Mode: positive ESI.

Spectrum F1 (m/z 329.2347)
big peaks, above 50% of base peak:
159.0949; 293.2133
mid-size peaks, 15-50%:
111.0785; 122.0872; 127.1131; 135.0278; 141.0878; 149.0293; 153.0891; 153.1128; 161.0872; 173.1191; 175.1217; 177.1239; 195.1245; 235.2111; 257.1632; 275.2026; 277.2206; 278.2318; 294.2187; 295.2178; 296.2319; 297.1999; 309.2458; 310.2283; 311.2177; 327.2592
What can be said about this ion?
Best ion formula, uncertain: C18H33O5+. This scan alone may not settle the call. Much of the strong signal is not assigned to this ion. RT 5.3 min.

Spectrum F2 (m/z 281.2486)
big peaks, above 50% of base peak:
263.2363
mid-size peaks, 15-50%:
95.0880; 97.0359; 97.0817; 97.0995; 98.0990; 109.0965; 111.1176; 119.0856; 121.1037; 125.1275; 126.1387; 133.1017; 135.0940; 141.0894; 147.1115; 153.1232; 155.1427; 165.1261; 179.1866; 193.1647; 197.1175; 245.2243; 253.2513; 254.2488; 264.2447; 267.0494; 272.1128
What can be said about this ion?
Best ion formula, uncertain: C18H33O2+. RT 5.5 min.

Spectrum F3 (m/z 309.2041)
big peaks, above 50% of base peak:
291.1974 [C18H27O3+ loss of H2O]
mid-size peaks, 15-50%:
189.1232; 207.1371 [C13H19O2+ loss of C5H10O2]; 273.1873 [C18H25O2+ loss of 2 H2O]; 292.2054; 309.2072 [precursor]
small peaks, below 15%:
93.0647; 109.0995 [C8H13+]; 121.0672; 123.0827; 165.0861; 171.0285; 173.1313 [C13H17+ loss of C5H12O4]; 179.1436 [C12H19O+ loss of C6H10O3]; 181.1232 [C11H17O2+ loss of C7H12O2]; 185.1859; 191.1101; 193.1244 [C12H17O2+ loss of C6H12O2]; 205.1158; 207.0968; 215.0252; 245.1932; 247.1384; 269.2978; 275.1836; 291.1433; 292.1688; 293.2166
What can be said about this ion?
Best ion formula, uncertain: C18H29O4+. Estimated probability 0.59. RT 5.2 min.

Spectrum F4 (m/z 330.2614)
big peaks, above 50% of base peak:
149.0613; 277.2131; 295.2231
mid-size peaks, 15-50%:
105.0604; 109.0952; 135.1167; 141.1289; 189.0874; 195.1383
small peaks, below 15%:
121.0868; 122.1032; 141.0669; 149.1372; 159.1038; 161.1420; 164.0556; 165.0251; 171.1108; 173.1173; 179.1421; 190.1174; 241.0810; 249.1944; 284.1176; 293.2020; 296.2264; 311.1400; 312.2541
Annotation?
Best ion formula, uncertain: C18H36NO4+. RT 5.2 min.

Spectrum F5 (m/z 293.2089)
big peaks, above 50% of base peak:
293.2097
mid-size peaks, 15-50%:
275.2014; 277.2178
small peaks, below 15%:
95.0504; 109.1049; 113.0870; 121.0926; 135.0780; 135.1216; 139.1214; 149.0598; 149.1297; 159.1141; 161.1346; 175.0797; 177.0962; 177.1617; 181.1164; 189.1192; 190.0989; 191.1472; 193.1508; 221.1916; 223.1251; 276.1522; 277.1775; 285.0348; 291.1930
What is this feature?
Ion formula C18H29O3+; adduct and structure open. This scan alone may not settle the call. RT 5.5 min.

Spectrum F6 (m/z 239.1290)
big peaks, above 50% of base peak:
163.0765 [C10H11O2+ loss of C3H8O2]
mid-size peaks, 15-50%:
105.0349 [C7H5O+ loss of C6H14O3]; 164.0835
small peaks, below 15%:
85.0994; 97.1022 [C7H13+ loss of C6H6O4]; 105.0016; 109.1017; 117.0940; 121.1034; 135.0498; 155.1468; 162.9983; 163.1104 [C11H15O+ loss of C2H4O3]; 163.9729; 164.0604; 167.2061; 177.1497; 207.0471; 221.0771; 221.1975; 223.1688; 237.2149
Which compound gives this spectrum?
Likely formula C13H18O4 ([M+H]+, ion C13H19O4+). Likely class: Benzene and substituted derivatives. This scan alone may not settle the call. Estimated probability 0.93. RT 5.1 min.
Chance of each structure for C13H18O4 [M+H]+: 1-(2-hydroxypropoxy)propan-2-yl benzoate, CC(O)COCC(C)OC(=O)c1ccccc1 0.17; 1-(1-hydroxypropan-2-yloxy)propan-2-yl benzoate, CC(CO)OCC(C)OC(=O)c1ccccc1 0.08; 2-(2-hydroxypropoxy)propyl benzoate, CC(O)COC(C)COC(=O)c1ccccc1 0.08; 3-(3-hydroxypropoxy)propyl benzoate, O=C(OCCCOCCCO)c1ccccc1 0.05; 2-(1-hydroxypropan-2-yloxy)propyl benzoate, CC(CO)OC(C)COC(=O)c1ccccc1 0.04; other 0.58

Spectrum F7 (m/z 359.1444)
big peaks, above 50% of base peak:
163.0770 [C10H11O2+ loss of C10H12O4]; 179.0712 [C10H11O3+ loss of C10H12O3]
mid-size peaks, 15-50%:
121.0240; 149.0568; 163.0478; 177.1278 [C12H17O+ loss of C8H6O5]; 357.2079
small peaks, below 15%:
93.0645; 105.0377; 105.0685 [C8H9+]; 107.0829; 113.0541; 121.1031; 123.1166 [C9H15+]; 164.0747; 165.0935; 180.0769; 189.1149; 217.0927; 217.1441; 219.0778; 221.1483; 236.1410; 242.1843; 255.1370 [C17H19O2+ loss of C3H4O4]; 279.2482; 339.1936; 343.2109
Which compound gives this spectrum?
Likely formula C20H22O6 ([M+H]+, ion C20H23O6+). This scan alone may not settle the call. Estimated probability 0.77. RT 5.4 min.

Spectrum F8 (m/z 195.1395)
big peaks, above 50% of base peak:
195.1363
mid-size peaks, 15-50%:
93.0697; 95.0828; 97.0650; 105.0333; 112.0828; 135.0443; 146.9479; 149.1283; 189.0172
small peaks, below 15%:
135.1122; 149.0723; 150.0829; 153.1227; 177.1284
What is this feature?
Ion formula C12H19O2+; adduct and structure open. This scan alone may not settle the call. RT 5.3 min.

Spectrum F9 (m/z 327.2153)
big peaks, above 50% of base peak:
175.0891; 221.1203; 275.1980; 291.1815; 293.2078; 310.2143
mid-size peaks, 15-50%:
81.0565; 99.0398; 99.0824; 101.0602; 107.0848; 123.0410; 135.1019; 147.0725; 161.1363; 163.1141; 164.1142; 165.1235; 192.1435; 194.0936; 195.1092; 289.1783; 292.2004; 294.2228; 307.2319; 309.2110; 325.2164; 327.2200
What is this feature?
Best ion formula, uncertain: C18H31O5+. This scan alone may not settle the call. Much of the strong signal is not assigned to this ion. RT 5.2 min.

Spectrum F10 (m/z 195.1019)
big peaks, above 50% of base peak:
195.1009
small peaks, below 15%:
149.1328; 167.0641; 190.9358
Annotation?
Ion formula C11H15O3+; adduct and structure open. This scan alone may not settle the call. RT 5.2 min.

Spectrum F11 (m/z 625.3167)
big peaks, above 50% of base peak:
625.3193 [precursor]
small peaks, below 15%:
149.0627; 171.0935; 173.0909; 196.1355; 211.0884; 212.0953; 227.1252 [C10H20NaO4+]; 231.1161; 277.1995 [C14H29O5+]; 279.2436; 309.1620; 311.0876; 311.1241; 313.2448; 333.1892; 335.2137; 337.0874; 337.1102; 338.1074; 349.1833; 410.1544; 437.1357; 437.2107 [C21H34NaO8+ loss of C9H16O4]; 438.2211; 622.0168; 623.0414; 623.3405
Annotation?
Best ion formula, uncertain: C30H50NaO12+. RT 5.2 min.

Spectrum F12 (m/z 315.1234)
big peaks, above 50% of base peak:
149.0601 [C9H9O2+ (*CCOC(=O)c1ccccc1)]
mid-size peaks, 15-50%:
105.0351 [C7H5O+ benzoyl]; 150.0628; 295.2299
small peaks, below 15%:
93.0467; 95.0871 [C7H11+]; 107.0847 [C8H11+]; 125.0967; 127.0399; 127.1159; 163.1078; 163.1506; 169.0762; 171.1039; 173.1134; 175.0975; 187.0459; 195.1049; 203.1322; 231.2201; 249.2209; 263.2208; 277.2219; 278.2177; 279.2322; 296.2191; 297.2419; 299.2212
What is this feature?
[M+H]+ of C18H18O5, probably Diethylene glycol dibenzoate, O=C(OCCOCCOC(=O)c1ccccc1)c1ccccc1. This scan alone may not settle the call. Estimated probability 0.83. RT 5.3 min.
Chance of each structure for C18H18O5 [M+H]+: Diethylene glycol dibenzoate, O=C(OCCOCCOC(=O)c1ccccc1)c1ccccc1 0.83; other 0.17

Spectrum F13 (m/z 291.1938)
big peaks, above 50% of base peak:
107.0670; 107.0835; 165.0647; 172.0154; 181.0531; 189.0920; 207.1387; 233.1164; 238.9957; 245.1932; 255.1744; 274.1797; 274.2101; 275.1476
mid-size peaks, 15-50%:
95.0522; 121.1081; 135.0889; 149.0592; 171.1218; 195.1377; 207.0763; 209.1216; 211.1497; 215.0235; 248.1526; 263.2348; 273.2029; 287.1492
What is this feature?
Ion formula C18H27O3+; adduct and structure open. This scan alone may not settle the call. Much of the strong signal is not assigned to this ion. RT 5.2 min.

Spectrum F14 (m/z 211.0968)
big peaks, above 50% of base peak:
149.0596 [C9H9O2+ (*CCOC(=O)c1ccccc1)]
mid-size peaks, 15-50%:
105.0321 [C7H5O+ benzoyl]
small peaks, below 15%:
95.0310; 109.0624; 113.9523; 116.0053; 123.0918; 123.1206; 149.1329; 149.8782; 150.0641; 150.0904; 151.0607; 175.1184; 175.1570; 176.1909; 193.0953; 193.1196; 194.0900
Which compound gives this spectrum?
[M+H]+ of C11H14O4, probably 2-(2-Hydroxyethoxy)ethyl benzoate, O=C(OCCOCCO)c1ccccc1. Likely class: Benzene and substituted derivatives. This scan alone may not settle the call. Estimated probability 0.77. RT 5.2 min.
Chance of each structure for C11H14O4 [M+H]+: 2-(2-Hydroxyethoxy)ethyl benzoate, O=C(OCCOCCO)c1ccccc1 0.77; other 0.23

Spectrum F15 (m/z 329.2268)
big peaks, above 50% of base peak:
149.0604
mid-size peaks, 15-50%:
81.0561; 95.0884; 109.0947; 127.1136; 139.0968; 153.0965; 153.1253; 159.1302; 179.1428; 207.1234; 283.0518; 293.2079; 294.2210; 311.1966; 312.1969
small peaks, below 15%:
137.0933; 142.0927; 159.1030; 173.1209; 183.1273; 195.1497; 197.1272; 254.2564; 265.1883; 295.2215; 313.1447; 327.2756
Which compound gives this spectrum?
Losses from the precursor: 2 H2O to 293.2079. Small ions: 127.1136 C8H15O+. RT 5.5 min.

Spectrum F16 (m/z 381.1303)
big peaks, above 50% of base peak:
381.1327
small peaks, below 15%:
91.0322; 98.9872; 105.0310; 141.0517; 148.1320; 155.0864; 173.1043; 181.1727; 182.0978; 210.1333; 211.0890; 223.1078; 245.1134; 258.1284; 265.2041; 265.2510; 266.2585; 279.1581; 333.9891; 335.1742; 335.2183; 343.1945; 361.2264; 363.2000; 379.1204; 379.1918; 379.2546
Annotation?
Best ion formula, uncertain: C20H22NaO6+. Another ion of the same compound would help confirm this. RT 5.3 min.

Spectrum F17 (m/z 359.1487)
big peaks, above 50% of base peak:
163.0754 [C10H11O2+ loss of C10H12O4]; 179.0702 [C10H11O3+ loss of C10H12O3]; 357.2812
mid-size peaks, 15-50%:
357.2231
small peaks, below 15%:
95.0803; 98.0564; 105.0231; 106.0374; 121.0705; 129.0637; 135.1186 [C10H15+]; 147.1157 [C11H15+]; 149.0453 [C5H9O5+]; 163.1461; 165.0857; 173.1135; 180.0766; 181.0825; 257.1895; 257.2194; 281.1776; 289.1368; 296.1695; 301.1665; 323.2163; 339.2590; 341.2184; 343.2503
What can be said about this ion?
Likely formula C20H22O6 ([M+H]+, ion C20H23O6+). Estimated probability 0.77. RT 5.3 min.

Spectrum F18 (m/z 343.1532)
big peaks, above 50% of base peak:
163.0759 [C10H11O2+ loss of C10H12O3]
mid-size peaks, 15-50%:
105.0341 [C7H5O+]
small peaks, below 15%:
95.0801; 97.1009; 106.0342; 113.0975; 141.0480; 141.0742; 163.1145; 164.0805; 167.1096; 169.0880; 177.0513; 177.0932; 177.1678; 189.1064; 201.1093; 213.1145; 223.1359; 227.0269; 240.2323; 247.0718; 265.1325; 283.1863; 295.2266; 305.2218; 341.2027; 341.2757
Which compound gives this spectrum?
Tentatively Di(propylene glycol) dibenzoate, CC(COCC(C)OC(=O)c1ccccc1)OC(=O)c1ccccc1 (C20H22O5, [M+H]+). This scan alone may not settle the call. Estimated probability 0.57. RT 5.2 min.
Chance of each structure for C20H22O5 [M+H]+: Di(propylene glycol) dibenzoate, CC(COCC(C)OC(=O)c1ccccc1)OC(=O)c1ccccc1 0.57; 2-(2-benzoyloxypropoxy)propyl benzoate, CC(COC(=O)c1ccccc1)OCC(C)OC(=O)c1ccccc1 0.07; 3-(3-benzoyloxypropoxy)propyl benzoate, O=C(OCCCOCCCOC(=O)c1ccccc1)c1ccccc1 0.07; other 0.29

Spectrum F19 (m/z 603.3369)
big peaks, above 50% of base peak:
227.1294 [C12H19O4+]; 365.1396; 415.2313 [C21H35O8+ loss of C9H16O4]; 585.3258 [C30H49O11+ loss of H2O]
mid-size peaks, 15-50%:
189.1160; 261.1090; 337.0963; 366.1454; 397.2267 [C21H33O7+]; 416.2321; 567.3222 [C30H47O10+ loss of 2 H2O]; 586.3337
small peaks, below 15%:
125.1026; 135.0869; 171.1034 [C9H15O3+]; 179.1072 [C11H15O2+]; 228.1299; 245.1402 [C12H21O5+]; 254.1372; 333.1638; 335.2198 [C20H31O4+]; 365.1905; 379.1952 [C17H31O9+]; 398.2264; 567.2698; 568.3212; 585.2625; 587.3414
What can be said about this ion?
Ion formula C30H51O12+; adduct and structure open. Estimated probability 0.97. RT 5.2 min.

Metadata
Organism: Homo sapiens
Mass spectrometer: maXis
Study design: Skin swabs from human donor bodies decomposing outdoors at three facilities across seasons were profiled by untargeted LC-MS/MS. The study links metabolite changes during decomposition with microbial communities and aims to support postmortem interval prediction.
Run details: treatment: decomposition of donor body outdoors; method: reverse phase C18, positive ESI, maXis II; material: skin swab; clinical group: deceased; extract: 80% methanol
Project: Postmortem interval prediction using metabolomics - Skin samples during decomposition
